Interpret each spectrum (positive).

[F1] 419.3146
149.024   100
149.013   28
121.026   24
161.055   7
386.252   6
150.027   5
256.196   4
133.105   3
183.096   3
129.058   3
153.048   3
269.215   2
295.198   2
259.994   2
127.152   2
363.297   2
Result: Likely formula C26H42O4 ([M+H]+, ion C26H43O4+). A better scan would help confirm this. Confidence 0.91. Retention time: 219 s. Collision energy 20.
Possible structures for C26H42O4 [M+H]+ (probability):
- Diisononyl phthalate, CC(C)CCCCCCOC(=O)c1ccccc1C(=O)OCCCCCCC(C)C: 0.30
- Octyl decyl phthalate, CCCCCCCCCCOC(=O)c1ccccc1C(=O)OCCCCCCCC: 0.03
- Dinonyl phthalate, CCCCCCCCCOC(=O)c1ccccc1C(=O)OCCCCCCCCC: 0.03
- other: 0.64
Peaks:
- 149.024 C8H5O3+

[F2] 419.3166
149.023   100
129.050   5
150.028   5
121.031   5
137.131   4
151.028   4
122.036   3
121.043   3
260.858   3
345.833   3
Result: Likely formula C26H42O4 ([M+H]+, ion C26H43O4+). A better scan would help confirm this. Confidence 0.91. Retention time: 220 s. Collision energy 20.
Possible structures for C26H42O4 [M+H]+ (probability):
- Diisononyl phthalate, CC(C)CCCCCCOC(=O)c1ccccc1C(=O)OCCCCCCC(C)C: 0.30
- Octyl decyl phthalate, CCCCCCCCCCOC(=O)c1ccccc1C(=O)OCCCCCCCC: 0.03
- Dinonyl phthalate, CCCCCCCCCOC(=O)c1ccccc1C(=O)OCCCCCCCCC: 0.03
- other: 0.64
Peaks:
- 149.023 C8H5O3+

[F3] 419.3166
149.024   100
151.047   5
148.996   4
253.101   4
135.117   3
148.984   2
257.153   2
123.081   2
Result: Likely formula C26H42O4 ([M+H]+, ion C26H43O4+). A better scan would help confirm this. Confidence 0.91. Retention time: 220 s. Collision energy 20.
Possible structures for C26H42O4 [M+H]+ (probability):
- Diisononyl phthalate, CC(C)CCCCCCOC(=O)c1ccccc1C(=O)OCCCCCCC(C)C: 0.30
- Octyl decyl phthalate, CCCCCCCCCCOC(=O)c1ccccc1C(=O)OCCCCCCCC: 0.03
- Dinonyl phthalate, CCCCCCCCCOC(=O)c1ccccc1C(=O)OCCCCCCCCC: 0.03
- other: 0.64
Peaks:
- 149.024 C8H5O3+

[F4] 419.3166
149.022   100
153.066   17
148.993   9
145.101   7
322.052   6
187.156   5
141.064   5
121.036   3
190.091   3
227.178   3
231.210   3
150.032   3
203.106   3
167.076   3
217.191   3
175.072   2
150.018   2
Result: Composition C26H43O4+; not identified further. A better scan would help confirm this. Retention time: 220 s. Collision energy 20.

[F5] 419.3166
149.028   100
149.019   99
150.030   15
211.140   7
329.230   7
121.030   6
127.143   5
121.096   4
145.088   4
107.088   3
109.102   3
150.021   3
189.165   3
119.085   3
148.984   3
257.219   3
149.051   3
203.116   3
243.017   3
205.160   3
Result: Composition C26H43O4+; not identified further. Some main peaks are unassigned, so the spectrum may be mixed. Retention time: 221 s. Collision energy 20.

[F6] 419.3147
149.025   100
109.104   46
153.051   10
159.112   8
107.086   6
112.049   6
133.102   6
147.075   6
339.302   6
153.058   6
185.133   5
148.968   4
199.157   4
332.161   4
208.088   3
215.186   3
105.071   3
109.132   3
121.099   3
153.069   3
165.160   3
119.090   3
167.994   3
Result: Ion formula probably C26H43O4+. A better scan would help confirm this. Some main peaks are unassigned, so the spectrum may be mixed. Retention time: 221 s. Collision energy 20.

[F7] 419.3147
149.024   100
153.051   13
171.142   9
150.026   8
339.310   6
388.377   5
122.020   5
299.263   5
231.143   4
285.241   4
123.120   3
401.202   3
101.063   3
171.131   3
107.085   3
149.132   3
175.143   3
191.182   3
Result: Ion formula probably C26H43O4+. Confidence 0.56. Retention time: 222 s. Collision energy 20.
Peaks:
- 149.024 C8H5O3+

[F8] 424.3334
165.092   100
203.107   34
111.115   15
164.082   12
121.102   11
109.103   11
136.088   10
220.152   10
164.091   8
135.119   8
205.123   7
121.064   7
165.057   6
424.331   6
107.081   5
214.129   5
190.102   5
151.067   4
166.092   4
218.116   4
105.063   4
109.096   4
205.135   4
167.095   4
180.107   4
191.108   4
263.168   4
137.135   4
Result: Low-mass fragments fit 121.102 C9H13+, 107.081 C3H11N2O2+. Retention time: 224 s. Collision energy 20.

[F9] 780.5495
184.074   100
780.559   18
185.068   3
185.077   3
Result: Likely formula C44H78NO8P ([M+H]+, ion C44H79NO8P+). Confidence 0.74. Retention time: 230 s. Collision energy 20.
Peaks:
- 184.074 C5H15NO4P+
- 780.559 C44H79NO8P+ (precursor)

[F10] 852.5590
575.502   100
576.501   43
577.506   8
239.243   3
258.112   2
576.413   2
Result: Ion formula probably C43H83NO13P+. Confidence 0.85. Retention time: 231 s. Collision energy 20.
Peaks:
- 575.502 C37H67O4+
- 576.501 C36H66NO4+

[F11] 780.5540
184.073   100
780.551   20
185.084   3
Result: Likely formula C44H78NO8P ([M+H]+, ion C44H79NO8P+). Confidence 0.82. Retention time: 231 s. Collision energy 20.
Peaks:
- 184.073 C5H15NO4P+
- 780.551 C44H79NO8P+ (precursor)

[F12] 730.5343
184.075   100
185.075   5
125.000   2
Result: Likely formula C40H76NO8P ([M+H]+, ion C40H77NO8P+). Likely class: Glycerophospholipids. Confidence 0.82. Retention time: 232 s. Collision energy 20.
Peaks:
- 184.075 C12H10NO+

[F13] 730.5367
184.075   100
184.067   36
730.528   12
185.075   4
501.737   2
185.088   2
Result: Likely formula C40H76NO8P ([M+H]+, ion C40H77NO8P+). Confidence 0.85. Retention time: 233 s. Collision energy 20.
Peaks:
- 184.075 C12H10NO+

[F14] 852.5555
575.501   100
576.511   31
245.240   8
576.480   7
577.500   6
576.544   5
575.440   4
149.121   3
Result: Ion formula probably C43H83NO13P+. Confidence 0.85. Retention time: 233 s. Collision energy 20.
Peaks:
- 575.501 C37H67O4+
- 576.511 C33H71NO4P+
- 577.500 C40H65O2+

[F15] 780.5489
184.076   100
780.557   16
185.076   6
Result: Likely formula C44H78NO8P ([M+H]+, ion C44H79NO8P+). Likely class: Glycerophospholipids. A better scan would help confirm this. Confidence 0.86. Retention time: 233 s. Collision energy 20.
Peaks:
- 184.076 C12H10NO+
- 780.557 C44H79NO8P+ (precursor)

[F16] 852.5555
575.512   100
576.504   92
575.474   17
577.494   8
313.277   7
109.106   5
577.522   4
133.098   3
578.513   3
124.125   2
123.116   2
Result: Ion formula probably C43H83NO13P+. Another ion of the same compound would help confirm this. Confidence 0.89. Retention time: 233 s. Collision energy 20.
Peaks:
- 577.494 C33H70O5P+

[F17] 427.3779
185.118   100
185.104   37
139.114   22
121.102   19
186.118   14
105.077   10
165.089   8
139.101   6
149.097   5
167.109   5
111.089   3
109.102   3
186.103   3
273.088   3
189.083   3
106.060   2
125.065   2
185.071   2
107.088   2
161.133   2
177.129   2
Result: Likely formula C26H50O4 ([M+H]+, ion C26H51O4+). Another ion of the same compound would help confirm this. Confidence 0.79. Retention time: 235 s. Collision energy 20.
Peaks:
- 121.102 C9H13+
- 185.118 C10H17O3+

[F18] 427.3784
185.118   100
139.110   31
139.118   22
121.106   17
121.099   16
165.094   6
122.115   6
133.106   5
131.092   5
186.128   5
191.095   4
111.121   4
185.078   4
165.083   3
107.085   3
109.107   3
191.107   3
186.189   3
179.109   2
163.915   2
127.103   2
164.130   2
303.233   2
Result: [M+H]+ of C26H50O4; a weak lead is bis (2ethylhexyl) sebacate, CCCCC(CC)COC(=O)CCCCCCCCC(=O)OCC(CC)CCCC or something close to it. Likely class: Fatty Acyls. Confidence 0.58. Retention time: 235 s. Collision energy 20.
Possible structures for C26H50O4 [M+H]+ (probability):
- Dioctyl sebacate, CCCCCCCCOC(=O)CCCCCCCCC(=O)OCCCCCCCC: 0.27
- bis (2ethylhexyl) sebacate, CCCCC(CC)COC(=O)CCCCCCCCC(=O)OCC(CC)CCCC: 0.10
- other: 0.63
Peaks:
- 185.118 C10H17O3+

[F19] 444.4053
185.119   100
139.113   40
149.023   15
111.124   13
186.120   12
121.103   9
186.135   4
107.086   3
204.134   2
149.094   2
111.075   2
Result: Composition C26H54NO4+; not identified further. A better scan would help confirm this. Retention time: 236 s. Collision energy 20.

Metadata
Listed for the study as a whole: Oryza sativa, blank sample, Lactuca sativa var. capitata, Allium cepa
Mass spectrometer: Waters Xevo G2 Q-Tof
This injection: organism: Oryza sativa; tissue: caryopsis; cultivar: Koshihikari
Study: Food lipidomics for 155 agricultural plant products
